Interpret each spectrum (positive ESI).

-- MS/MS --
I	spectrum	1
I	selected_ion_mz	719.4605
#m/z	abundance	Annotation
95.0849	0.075	C7H11+
120.9658	0.149
239.2372	0.077	C16H31O+
263.2362	0.093	C18H31O+
306.2794	0.076
337.2740	0.075	C21H37O3+
575.5029	1.000
576.5045	0.520
577.5114	0.126
599.5013	0.349	C37H68NaO4+
600.5060	0.206
621.4859	0.419	C39H66NaO4+ loss of H3PO4
622.4908	0.223	C39H67NaO4+•
719.4649	0.258	C39H69NaO8P+ (precursor)
Call: Ion formula probably C39H69NaO8P+. Eluted at 9.9 min.

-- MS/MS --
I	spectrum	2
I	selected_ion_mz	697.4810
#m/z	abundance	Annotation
95.0855	0.100	C7H11+
109.1002	0.056	C8H13+
123.1182	0.043
137.1321	0.064	C10H17+
151.1468	0.042	C11H19+
155.0103	0.050	C3H8O5P+
245.2247	0.053	C18H29+
263.2370	0.207	C18H31O+
264.2392	0.053
337.2747	0.156	C21H37O3+
338.2792	0.046
599.5033	1.000	C39H67O4+ loss of H3PO4
600.5074	0.525	C39H68O4+•
601.5106	0.101
Call: A weak lead: PA 36:4, C39H69O8P, [M+H]+. Eluted at 10.0 min.

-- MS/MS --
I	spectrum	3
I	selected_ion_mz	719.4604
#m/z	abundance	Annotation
148.9984	0.057
261.2211	0.058	C18H29O+
263.2377	0.066	C18H31O+
335.2587	0.060	C21H35O3+
337.2749	0.082	C21H37O3+
575.5035	0.092
576.5045	0.055
597.4882	1.000	C37H66NaO4+
598.4912	0.232
599.5002	0.164	C37H68NaO4+
600.5071	0.074
621.4853	0.175	C39H66NaO4+ loss of H3PO4
622.4875	0.105
719.4663	0.164	C39H69NaO8P+ (precursor)
Call: Ion formula probably C39H69NaO8P+. Eluted at 10.5 min.

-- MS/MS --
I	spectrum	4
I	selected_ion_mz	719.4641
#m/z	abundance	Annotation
142.9506	0.099	C2HNaO4P+
148.9981	0.222	C2H7NaO4P+
437.2012	0.121
461.2029	0.216	C23H35NaO6P+
462.2125	0.101	C23H36NaO6P+•
575.5054	0.157	C37H67O4+
595.4634	0.129
597.4848	0.409	C37H66NaO4+
599.5031	0.378	C37H68NaO4+
601.5093	0.130
621.4869	0.349	C39H66NaO4+ loss of H3PO4
622.4890	0.105
717.4432	1.000
719.4605	0.408	C39H69NaO8P+ (precursor)
Call: The ion is C39H69NaO8P+. Eluted at 11.0 min.

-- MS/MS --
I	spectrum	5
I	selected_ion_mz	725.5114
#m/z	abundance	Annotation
81.0705	0.029
95.0852	0.047	C7H11+
109.1003	0.038
123.1166	0.039
137.1326	0.040
161.1327	0.027
183.0411	0.090	C5H12O5P+
245.2259	0.048	C18H29+
263.2362	0.126	C18H31O+
337.2733	0.155	C21H37O3+
338.2757	0.039
599.5024	1.000	C39H67O4+
600.5060	0.417
601.5095	0.093
Call: Likely formula C41H73O8P ([M+H]+, ion C41H74O8P+). Eluted at 11.1 min.
Possible structures for C41H73O8P [M+H]+ (probability): CCCCCC=CCC=CCCCCCCCC(=O)OCC(COP(=O)(O)OCC)OC(=O)CCCCCCCC=CCC=CCCCCC, p=30%; CCC=CCC=CCC=CCCCCCCCCCC(=O)OC(COC(=O)CCCCCCCC=CCCCCCC)COP(=O)(O)OCC, p=9%; not listed, p=61%

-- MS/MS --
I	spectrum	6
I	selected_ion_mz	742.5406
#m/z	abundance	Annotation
81.0699	0.034
95.0848	0.034
123.1165	0.041	C9H15+
148.9970	1.000
183.0442	0.043	C12H7O2+
263.2371	0.098	C18H31O+
467.2546	0.171
485.2708	0.049
599.5041	0.716	C39H67O4+
600.5048	0.165
601.4976	0.035
621.4855	0.735	C34H70O7P+
622.4895	0.084
639.4948	0.048
Call: The ion is C41H77NO8P+. Eluted at 11.7 min.
Possible structures for C41H73O8P [M+NH4]+ (probability): CCCCCC=CCC=CCCCCCCCC(=O)OCC(COP(=O)(O)OCC)OC(=O)CCCCCCCC=CCC=CCCCCC, p=30%; CCCC=CCC=CCCCCCCCC(=O)OCC(COP(=O)(O)OCC)OC(=O)CCCCCCCCCC=CCC=CCCCCC, p=3%; not listed, p=67%

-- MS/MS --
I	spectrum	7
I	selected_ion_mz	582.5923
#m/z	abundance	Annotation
281.2943	0.277	C18H37N2+
282.2784	1.000	C18H36NO+
283.2842	0.181
284.2843	0.020
299.3050	0.557	C18H39N2O+
300.3082	0.137
537.4808	0.028
537.5317	0.231	C34H69N2O2+ loss of C2H7N
538.5373	0.059
Call: Likely N-[2-(hexadecanoylamino)ethyl]octadecanamide, CCCCCCCCCCCCCCCCCC(=O)NCCNC(=O)CCCCCCCCCCCCCCC or a close isomer (C36H72N2O2, [M+NH4]+). Eluted at 12.0 min.
Possible structures for C36H72N2O2 [M+NH4]+ (probability): N-[2-(hexadecanoylamino)ethyl]octadecanamide, CCCCCCCCCCCCCCCCCC(=O)NCCNC(=O)CCCCCCCCCCCCCCC, p=74%; not listed, p=26%

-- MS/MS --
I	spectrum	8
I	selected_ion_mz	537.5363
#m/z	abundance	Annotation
203.0509	0.021
281.2948	0.163	C18H37N2+
282.2785	1.000	C18H36NO+
283.2805	0.173
284.2839	0.024
299.3041	0.224	C18H39N2O+
300.3083	0.084
318.7887	0.021
537.5334	0.025	C34H69N2O2+ (precursor)
Call: Tentatively N-[2-(hexadecanoylamino)ethyl]hexadecanamide, CCCCCCCCCCCCCCCC(=O)NCCNC(=O)CCCCCCCCCCCCCCC or a related isomer (C34H68N2O2, [M+H]+). Likely class: Fatty Acyls. Eluted at 12.0 min.
Possible structures for C34H68N2O2 [M+H]+ (probability): N-[2-(hexadecanoylamino)ethyl]hexadecanamide, CCCCCCCCCCCCCCCC(=O)NCCNC(=O)CCCCCCCCCCCCCCC, p=68%; not listed, p=32%

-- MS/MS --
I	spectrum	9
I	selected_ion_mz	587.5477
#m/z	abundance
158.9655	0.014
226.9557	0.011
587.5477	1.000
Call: Reads as inorganic or metal-containing ion. A better scan would help confirm this. Eluted at 13.0 min.

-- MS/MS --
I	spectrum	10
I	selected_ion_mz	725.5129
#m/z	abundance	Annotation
95.0877	0.036
109.1002	0.063	C8H13+
123.1156	0.035
137.1312	0.044	C10H17+
148.9981	0.081
183.0420	0.068	C5H12O5P+
263.2357	0.108	C18H31O+
337.2748	0.167	C21H37O3+
338.2743	0.048
599.5024	1.000	C39H67O4+
600.5072	0.452
601.5140	0.091
722.4756	0.062
723.4877	0.077
Call: Likely formula C41H73O8P ([M+H]+, ion C41H74O8P+). Eluted at 13.1 min.
Possible structures for C41H73O8P [M+H]+ (probability): CCCCCC=CCC=CCCCCCCCC(=O)OCC(COP(=O)(O)OCC)OC(=O)CCCCCCCC=CCC=CCCCCC, p=30%; CCC=CCC=CCC=CCCCCCCCCCC(=O)OC(COC(=O)CCCCCCCC=CCCCCCC)COP(=O)(O)OCC, p=9%; not listed, p=61%

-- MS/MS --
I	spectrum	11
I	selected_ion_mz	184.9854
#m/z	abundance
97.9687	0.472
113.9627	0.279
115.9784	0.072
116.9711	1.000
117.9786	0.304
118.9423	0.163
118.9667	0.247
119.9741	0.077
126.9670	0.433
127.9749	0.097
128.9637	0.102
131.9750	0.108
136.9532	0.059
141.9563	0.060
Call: Reads as inorganic or metal-containing ion. Eluted at 13.3 min.

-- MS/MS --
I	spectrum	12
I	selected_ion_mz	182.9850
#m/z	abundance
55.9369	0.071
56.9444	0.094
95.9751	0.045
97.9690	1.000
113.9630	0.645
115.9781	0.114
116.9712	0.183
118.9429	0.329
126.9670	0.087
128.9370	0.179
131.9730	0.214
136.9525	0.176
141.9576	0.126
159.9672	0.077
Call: Reads as inorganic or metal-containing ion. Eluted at 13.4 min.

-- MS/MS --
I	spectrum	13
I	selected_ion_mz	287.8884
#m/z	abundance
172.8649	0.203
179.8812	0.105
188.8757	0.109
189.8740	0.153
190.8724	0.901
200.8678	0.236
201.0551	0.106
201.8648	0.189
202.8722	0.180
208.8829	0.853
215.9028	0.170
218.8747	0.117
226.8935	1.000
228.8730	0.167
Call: Reads as inorganic or metal-containing ion. Eluted at 13.4 min.

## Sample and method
Source given for the study: food metagenome
Mass spectrometer: maXis
Preparation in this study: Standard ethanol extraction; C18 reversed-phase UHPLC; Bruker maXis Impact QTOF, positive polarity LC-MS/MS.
Material: dandelion green
Extract: ethanol
Method: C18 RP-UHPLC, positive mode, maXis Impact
Title: GFOP - Food - Plate20 fruit/veg
Accession: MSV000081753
